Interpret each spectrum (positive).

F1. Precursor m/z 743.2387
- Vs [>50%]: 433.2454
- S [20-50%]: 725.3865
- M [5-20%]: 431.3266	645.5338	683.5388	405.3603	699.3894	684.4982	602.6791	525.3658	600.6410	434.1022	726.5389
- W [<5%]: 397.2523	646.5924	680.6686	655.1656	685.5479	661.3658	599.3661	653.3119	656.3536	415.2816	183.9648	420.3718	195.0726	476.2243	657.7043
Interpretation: Best ion formula, uncertain: C33H43O19+. RT 36.6 min.

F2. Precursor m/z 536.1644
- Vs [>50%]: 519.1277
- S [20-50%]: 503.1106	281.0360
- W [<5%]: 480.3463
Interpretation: Likely siloxane background ion. This scan alone may not settle the call. (p = 0.93). RT 37.2 min.

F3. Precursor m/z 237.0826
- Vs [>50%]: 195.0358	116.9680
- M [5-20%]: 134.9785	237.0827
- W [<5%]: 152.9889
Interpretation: Likely calcium adduct ion: CaC8H21O3S+. (p = 0.93). RT 37.3 min.

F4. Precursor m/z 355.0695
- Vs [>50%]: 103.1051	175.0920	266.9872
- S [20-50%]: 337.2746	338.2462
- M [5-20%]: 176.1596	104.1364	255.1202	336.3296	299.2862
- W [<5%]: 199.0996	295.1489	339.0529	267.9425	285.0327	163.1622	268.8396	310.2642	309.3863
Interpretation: Likely siloxane background ion. This scan alone may not settle the call. (p = 0.93). RT 37.4 min.

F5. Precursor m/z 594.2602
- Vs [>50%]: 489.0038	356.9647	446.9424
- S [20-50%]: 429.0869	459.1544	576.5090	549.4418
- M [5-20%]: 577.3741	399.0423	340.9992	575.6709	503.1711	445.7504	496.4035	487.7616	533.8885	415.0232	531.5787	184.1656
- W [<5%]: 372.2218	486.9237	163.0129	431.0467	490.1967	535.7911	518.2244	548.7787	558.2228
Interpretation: Likely siloxane background ion. This scan alone may not settle the call. (p = 0.93). RT 37.4 min.

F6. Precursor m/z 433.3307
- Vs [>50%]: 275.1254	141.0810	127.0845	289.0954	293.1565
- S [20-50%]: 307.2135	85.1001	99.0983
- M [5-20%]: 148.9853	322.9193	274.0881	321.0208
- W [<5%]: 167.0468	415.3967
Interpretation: Best ion formula, uncertain: C27H45O4+. This ion alone may not settle the call. Much of the strong signal is not assigned to this ion. RT 37.9 min.

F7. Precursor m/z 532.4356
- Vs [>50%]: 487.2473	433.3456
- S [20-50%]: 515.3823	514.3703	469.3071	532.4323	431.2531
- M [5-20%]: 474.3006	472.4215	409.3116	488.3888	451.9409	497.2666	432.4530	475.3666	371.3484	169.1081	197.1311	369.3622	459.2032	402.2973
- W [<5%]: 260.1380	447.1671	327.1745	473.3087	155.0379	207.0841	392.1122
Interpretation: Best ion formula, uncertain: C33H58NO4+. This scan alone may not settle the call. Much of the strong signal is not assigned to this ion. RT 37.9 min.

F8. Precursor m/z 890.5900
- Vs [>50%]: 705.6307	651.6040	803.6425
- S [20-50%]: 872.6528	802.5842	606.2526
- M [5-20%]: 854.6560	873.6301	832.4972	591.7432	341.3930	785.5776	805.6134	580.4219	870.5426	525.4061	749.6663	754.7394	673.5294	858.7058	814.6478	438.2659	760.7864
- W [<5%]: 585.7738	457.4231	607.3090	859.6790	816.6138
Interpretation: Best ion formula, uncertain: C50H85NO10P+. This scan alone may not settle the call. RT 38.2 min.

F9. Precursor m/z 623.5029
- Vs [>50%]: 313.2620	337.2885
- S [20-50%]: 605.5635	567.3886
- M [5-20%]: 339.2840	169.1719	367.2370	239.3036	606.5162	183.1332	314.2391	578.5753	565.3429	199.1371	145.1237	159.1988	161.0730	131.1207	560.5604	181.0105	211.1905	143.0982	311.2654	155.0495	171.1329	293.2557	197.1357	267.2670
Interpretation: The ion is C41H67O4+. This scan alone may not settle the call. Much of the strong signal is not assigned to this ion. RT 38.2 min.

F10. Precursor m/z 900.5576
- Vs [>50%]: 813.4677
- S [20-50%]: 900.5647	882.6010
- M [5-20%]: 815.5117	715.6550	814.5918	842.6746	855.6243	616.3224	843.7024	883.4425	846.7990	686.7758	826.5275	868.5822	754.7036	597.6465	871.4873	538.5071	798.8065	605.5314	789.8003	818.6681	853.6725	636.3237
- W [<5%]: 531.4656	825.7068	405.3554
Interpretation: Best ion formula, uncertain: C47H83NO13P+. This ion alone may not settle the call. Much of the strong signal is not assigned to this ion. RT 38.3 min.

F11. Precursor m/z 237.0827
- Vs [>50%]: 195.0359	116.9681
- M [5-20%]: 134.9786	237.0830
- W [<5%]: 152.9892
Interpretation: Likely calcium adduct ion: CaC8H21O3S+. (p = 0.93). RT 38.4 min.

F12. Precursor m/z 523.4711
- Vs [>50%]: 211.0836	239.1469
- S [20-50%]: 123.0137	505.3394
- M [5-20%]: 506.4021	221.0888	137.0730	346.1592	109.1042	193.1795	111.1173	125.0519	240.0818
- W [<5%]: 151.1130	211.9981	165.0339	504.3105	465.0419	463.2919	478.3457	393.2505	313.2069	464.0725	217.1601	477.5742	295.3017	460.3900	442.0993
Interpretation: The ion is C33H63O4+. This scan alone may not settle the call. RT 38.6 min.

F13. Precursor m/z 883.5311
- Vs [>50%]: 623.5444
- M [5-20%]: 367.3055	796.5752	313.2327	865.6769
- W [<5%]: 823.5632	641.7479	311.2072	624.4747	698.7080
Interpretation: The ion is C47H80O13P+. This scan alone may not settle the call. RT 38.6 min.

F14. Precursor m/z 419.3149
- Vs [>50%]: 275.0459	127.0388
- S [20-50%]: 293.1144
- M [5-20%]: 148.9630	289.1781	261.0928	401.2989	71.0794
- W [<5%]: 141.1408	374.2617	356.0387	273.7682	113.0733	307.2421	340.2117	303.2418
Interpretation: Best ion formula, uncertain: C26H43O4+. Much of the strong signal is not assigned to this ion. RT 38.7 min.

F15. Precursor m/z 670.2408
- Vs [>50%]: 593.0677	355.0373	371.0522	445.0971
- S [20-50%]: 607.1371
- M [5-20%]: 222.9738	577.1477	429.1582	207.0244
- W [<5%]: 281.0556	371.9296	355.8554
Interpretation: Likely siloxane background ion. This scan alone may not settle the call. (p = 0.93). RT 38.8 min.

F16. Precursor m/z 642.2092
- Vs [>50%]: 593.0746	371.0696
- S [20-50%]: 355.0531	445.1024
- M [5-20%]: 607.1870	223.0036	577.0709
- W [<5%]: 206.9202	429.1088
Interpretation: Likely siloxane background ion. This scan alone may not settle the call. (p = 0.93). RT 38.8 min.

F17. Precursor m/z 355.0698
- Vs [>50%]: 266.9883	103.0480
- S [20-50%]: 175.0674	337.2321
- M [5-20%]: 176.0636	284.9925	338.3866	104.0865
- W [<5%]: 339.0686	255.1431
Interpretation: Likely siloxane background ion. This scan alone may not settle the call. (p = 0.93). RT 38.9 min.

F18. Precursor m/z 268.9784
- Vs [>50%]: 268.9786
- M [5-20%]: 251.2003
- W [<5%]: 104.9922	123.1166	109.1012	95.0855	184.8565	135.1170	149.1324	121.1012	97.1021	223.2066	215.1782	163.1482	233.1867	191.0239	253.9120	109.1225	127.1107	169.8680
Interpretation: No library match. Formula: undetermined. RT 39.0 min.

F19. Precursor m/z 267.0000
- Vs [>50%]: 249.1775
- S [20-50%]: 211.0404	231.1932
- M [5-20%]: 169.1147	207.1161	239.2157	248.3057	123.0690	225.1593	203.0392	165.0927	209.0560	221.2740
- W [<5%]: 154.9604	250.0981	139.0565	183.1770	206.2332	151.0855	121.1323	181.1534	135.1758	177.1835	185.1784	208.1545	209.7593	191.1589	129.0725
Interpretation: Likely inorganic or metal-containing ion. This scan alone may not settle the call. (p = 0.76). RT 39.1 min.

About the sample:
Organism or sample type: Mus musculus
MS platform: LTQ Orbitrap Velos
Study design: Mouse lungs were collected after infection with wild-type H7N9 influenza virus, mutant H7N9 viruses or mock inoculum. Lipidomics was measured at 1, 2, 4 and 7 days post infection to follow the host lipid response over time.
Run details: time: 1 days; method: lipidomics LC-MS/MS positive mode, LTQ Orbitrap Velos; material: lung
Study: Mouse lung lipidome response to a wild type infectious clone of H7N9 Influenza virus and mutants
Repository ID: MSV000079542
